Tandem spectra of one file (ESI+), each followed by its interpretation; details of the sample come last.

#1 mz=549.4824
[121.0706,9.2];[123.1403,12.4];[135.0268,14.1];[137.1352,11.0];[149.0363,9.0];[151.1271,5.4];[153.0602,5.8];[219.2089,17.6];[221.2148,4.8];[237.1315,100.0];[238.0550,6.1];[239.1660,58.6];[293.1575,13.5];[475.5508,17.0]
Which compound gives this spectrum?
The ion is C35H65O4+. This scan alone may not settle the call. Retention 42.1 min.

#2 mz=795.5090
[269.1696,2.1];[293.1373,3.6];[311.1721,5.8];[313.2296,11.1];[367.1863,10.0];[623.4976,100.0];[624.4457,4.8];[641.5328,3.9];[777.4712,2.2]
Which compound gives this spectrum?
The ion is C44H76O10P+. Retention 42.2 min.

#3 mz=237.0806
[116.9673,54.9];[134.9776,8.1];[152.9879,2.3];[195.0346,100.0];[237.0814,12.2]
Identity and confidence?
Reads as calcium adduct ion (CaC8H21O3S+). Retention 42.3 min.

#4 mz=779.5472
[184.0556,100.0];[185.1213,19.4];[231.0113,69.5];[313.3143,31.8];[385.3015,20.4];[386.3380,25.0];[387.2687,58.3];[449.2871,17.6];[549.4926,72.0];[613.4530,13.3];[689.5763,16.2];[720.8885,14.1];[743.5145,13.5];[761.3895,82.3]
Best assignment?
Tentatively the lipid PS 34:1 (C40H76NO10P, [M+NH4]+). Retention 42.5 min.

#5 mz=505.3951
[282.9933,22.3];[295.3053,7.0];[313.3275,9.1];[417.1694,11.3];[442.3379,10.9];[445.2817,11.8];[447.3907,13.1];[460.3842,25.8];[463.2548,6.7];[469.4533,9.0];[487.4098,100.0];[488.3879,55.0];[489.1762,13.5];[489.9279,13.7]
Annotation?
Ion formula probably C30H53N2O4+. This scan alone may not settle the call. Some main peaks are unassigned, so the spectrum may be mixed. Retention 42.5 min.

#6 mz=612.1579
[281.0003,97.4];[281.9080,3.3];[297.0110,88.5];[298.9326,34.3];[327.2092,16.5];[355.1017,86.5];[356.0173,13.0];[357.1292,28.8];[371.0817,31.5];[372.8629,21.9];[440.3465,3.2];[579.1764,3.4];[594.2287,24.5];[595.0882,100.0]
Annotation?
Reads as siloxane background ion. This scan alone may not settle the call. Retention 42.7 min.

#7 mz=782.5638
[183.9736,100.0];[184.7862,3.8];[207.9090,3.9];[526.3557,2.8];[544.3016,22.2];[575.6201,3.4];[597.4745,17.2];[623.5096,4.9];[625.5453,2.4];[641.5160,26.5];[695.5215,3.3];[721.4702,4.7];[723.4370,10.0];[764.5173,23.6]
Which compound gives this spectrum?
Ion formula probably C44H81NO8P+. Some main peaks are unassigned, so the spectrum may be mixed. Retention 42.7 min.

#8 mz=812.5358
[183.9614,60.3];[185.0753,9.5];[392.2535,9.6] (C19H39NO5P+);[421.1671,10.0];[465.2720,20.1] (C26H42O5P+);[623.5629,100.0];[624.9031,9.2];[627.5060,76.2] (C37H72O5P+);[628.2643,7.9];[640.4980,10.2];[671.6399,12.6];[780.6300,6.7];[794.5713,26.4];[795.5984,59.3]
Best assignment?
Ion formula probably C44H79NO10P+. This scan alone may not settle the call. Retention 42.7 min.

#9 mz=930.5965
[91.0537,7.2] (C7H7+);[95.0849,10.3] (C7H11+);[109.1001,8.2] (C8H13+);[119.0847,7.8] (C9H11+);[121.1003,7.4] (C9H13+);[133.1003,6.8] (C10H13+);[135.1158,6.8] (C10H15+);[203.1777,6.8] (C15H23+);[265.2492,6.3];[286.9883,45.9];[287.9914,6.2];[313.2704,6.1] (C19H37O3+);[339.2865,45.8] (C21H39O3+);[625.5135,100.0]
Best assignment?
Tentatively the lipid PI 40:5 (C49H85O13P, [M+NH4]+). Retention 42.8 min.

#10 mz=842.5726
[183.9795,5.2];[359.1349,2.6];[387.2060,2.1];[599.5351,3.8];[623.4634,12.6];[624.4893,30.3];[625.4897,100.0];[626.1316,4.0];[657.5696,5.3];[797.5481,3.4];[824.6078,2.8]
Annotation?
Tentatively the lipid PS 40:4 (C46H82NO10P, [M+H]+). The selected precursor is its M+2 isotope peak. Retention 42.8 min.

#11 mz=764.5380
[184.0321,55.8];[184.9872,6.5];[198.8895,14.7];[401.2740,5.3];[487.3181,3.3];[509.1835,6.9];[526.2585,13.6];[549.4020,6.7];[577.5507,6.2] (C38H73O3+);[579.6011,21.6] (C39H79O2+);[623.5084,100.0] (C37H69NO6+•);[624.2596,4.1];[706.5618,10.4];[746.5764,24.1]
Best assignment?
Ion formula probably C40H79NO10P+. Retention 42.9 min.

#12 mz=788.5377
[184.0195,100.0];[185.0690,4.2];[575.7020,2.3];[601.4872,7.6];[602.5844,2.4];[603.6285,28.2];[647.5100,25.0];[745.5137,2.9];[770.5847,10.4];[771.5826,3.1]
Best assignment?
Ion formula probably C42H79NO10P+. Retention 43.0 min.

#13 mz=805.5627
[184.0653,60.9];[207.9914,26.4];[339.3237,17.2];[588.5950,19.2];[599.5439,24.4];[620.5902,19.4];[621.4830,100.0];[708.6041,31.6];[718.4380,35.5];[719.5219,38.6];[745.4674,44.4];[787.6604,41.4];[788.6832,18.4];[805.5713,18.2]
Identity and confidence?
Tentatively the lipid PS 36:2 (C42H78NO10P, [M+NH4]+). Retention 43.0 min.

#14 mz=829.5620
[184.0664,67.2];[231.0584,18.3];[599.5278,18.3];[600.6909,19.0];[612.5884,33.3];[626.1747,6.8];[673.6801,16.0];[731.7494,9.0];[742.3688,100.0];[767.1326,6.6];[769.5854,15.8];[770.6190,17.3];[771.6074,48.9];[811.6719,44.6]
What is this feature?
Ion formula probably C44H82N2O10P+. Some main peaks are unassigned, so the spectrum may be mixed. Retention 43.0 min.

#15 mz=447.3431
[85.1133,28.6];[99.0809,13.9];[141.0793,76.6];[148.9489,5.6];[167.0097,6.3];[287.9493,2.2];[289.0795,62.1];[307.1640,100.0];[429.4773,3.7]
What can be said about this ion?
Ion formula probably C28H47O4+. This scan alone may not settle the call. Some main peaks are unassigned, so the spectrum may be mixed. Retention 43.0 min.

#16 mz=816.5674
[91.0536,7.4] (C7H7+);[93.0693,4.4] (C7H9+);[95.0849,10.3] (C7H11+);[105.0692,5.8] (C8H9+);[109.1004,4.8] (C8H13+);[119.0847,7.8] (C9H11+);[124.9990,6.7] (C2H6O4P+);[133.1003,5.2] (C10H13+);[184.0718,100.0] (C5H15NO4P+);[185.0755,9.5];[198.9729,3.3];[203.1776,5.6] (C15H23+);[313.2712,31.3] (C19H37O3+);[599.4984,6.9] (C39H67O4+)
Best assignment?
Tentatively the lipid PC 36:3;O2 (C44H82NO10P, [M+H]+). This scan alone may not settle the call. Retention 43.0 min.

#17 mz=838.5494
[184.0164,14.7];[651.5414,9.5];[652.6610,14.1];[653.5270,100.0] (C37H74NaO7+);[654.3849,3.2];[697.7712,2.2];[740.7028,2.0];[779.6437,3.2];[820.6088,37.0]
Annotation?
Likely the lipid PC 36:3;O2 (C44H82NO10P, [M+Na]+). This ion alone may not settle the call. Retention 43.1 min.

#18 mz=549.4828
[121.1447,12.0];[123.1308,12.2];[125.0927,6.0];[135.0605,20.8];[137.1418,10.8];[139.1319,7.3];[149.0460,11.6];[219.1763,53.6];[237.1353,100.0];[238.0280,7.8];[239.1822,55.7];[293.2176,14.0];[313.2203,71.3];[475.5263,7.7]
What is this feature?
The ion is C35H65O4+. This scan alone may not settle the call. Retention 43.2 min.

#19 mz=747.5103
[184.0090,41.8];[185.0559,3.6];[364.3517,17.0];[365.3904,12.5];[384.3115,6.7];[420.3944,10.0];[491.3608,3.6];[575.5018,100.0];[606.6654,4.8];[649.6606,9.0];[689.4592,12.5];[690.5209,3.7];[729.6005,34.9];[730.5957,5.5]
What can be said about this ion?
Likely formula C40H75O10P ([M+H]+, ion C40H76O10P+). Retention 43.3 min.

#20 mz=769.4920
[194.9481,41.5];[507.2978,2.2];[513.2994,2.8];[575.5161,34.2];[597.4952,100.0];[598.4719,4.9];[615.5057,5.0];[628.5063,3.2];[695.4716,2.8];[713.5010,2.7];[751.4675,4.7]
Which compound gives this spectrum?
Ion formula probably C40H75NaO10P+. Retention 43.5 min.

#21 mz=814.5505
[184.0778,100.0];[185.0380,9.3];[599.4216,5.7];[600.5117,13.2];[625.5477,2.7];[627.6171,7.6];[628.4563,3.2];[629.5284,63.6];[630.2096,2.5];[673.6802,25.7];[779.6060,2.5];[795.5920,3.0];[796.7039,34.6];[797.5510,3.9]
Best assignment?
Ion formula probably C44H81NO10P+. Some main peaks are unassigned, so the spectrum may be mixed. Retention 43.7 min.

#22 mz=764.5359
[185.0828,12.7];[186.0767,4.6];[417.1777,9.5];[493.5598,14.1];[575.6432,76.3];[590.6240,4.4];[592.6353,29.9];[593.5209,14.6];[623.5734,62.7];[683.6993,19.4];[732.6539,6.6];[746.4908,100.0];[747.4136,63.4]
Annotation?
Ion formula probably C40H79NO10P+. This scan alone may not settle the call. Some main peaks are unassigned, so the spectrum may be mixed. Retention 43.8 min.

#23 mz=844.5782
[183.9947,31.2];[575.5475,4.3] (C35H76O3P+);[599.5549,9.0] (C37H75O5+);[625.6006,16.7];[626.5010,28.0];[627.4985,100.0] (C43H65NO2+•);[628.2875,3.1];[659.5315,17.6] (C38H76O6P+);[672.4806,7.2];[673.4403,5.5];[784.5826,3.3];[799.5944,3.0];[826.6132,16.0];[827.6843,2.9]
What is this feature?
Tentatively the lipid PE 44:8 (C49H82NO8P, [M+H]+). Retention 43.9 min.

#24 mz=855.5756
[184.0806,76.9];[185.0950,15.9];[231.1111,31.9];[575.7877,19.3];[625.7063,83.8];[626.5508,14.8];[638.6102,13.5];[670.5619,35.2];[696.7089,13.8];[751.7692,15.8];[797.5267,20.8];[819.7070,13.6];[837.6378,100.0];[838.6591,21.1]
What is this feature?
Ion formula probably C44H85N2NaO10P+. This ion alone may not settle the call. Some main peaks are unassigned, so the spectrum may be mixed. Retention 43.9 min.

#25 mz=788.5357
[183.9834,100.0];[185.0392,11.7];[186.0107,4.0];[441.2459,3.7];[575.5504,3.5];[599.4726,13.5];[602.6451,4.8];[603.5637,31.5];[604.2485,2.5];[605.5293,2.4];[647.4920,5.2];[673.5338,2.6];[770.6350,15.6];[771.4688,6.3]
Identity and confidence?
Ion formula probably C42H79NO10P+. Retention 44.0 min.

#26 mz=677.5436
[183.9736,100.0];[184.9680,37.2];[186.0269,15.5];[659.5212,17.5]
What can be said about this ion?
Reads as inorganic or metal-containing ion. Retention 44.0 min.

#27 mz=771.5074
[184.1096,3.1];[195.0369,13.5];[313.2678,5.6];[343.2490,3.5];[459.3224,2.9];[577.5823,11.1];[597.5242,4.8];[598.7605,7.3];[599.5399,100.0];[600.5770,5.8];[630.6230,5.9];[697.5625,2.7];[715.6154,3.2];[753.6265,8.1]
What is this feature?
Ion formula probably C42H76O10P+. This scan alone may not settle the call. Retention 44.1 min.

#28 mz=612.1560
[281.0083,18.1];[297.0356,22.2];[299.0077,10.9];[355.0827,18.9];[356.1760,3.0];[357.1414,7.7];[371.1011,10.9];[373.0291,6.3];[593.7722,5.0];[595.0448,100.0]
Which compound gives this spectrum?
Reads as siloxane background ion. This scan alone may not settle the call. Retention 44.2 min.

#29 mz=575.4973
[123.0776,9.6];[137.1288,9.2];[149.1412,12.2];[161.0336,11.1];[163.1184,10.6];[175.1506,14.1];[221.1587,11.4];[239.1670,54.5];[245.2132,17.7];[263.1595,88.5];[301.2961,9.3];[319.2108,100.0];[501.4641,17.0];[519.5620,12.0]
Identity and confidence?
The ion is C37H67O4+. This scan alone may not settle the call. Some main peaks are unassigned, so the spectrum may be mixed. Retention 44.2 min.

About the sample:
Organism: Mus musculus
Sample metadata: material: lung; method: LC-MS/MS lipidomics, HSS T3 column, Velos Orbitrap, positive mode; strain: C57BL/6J
Data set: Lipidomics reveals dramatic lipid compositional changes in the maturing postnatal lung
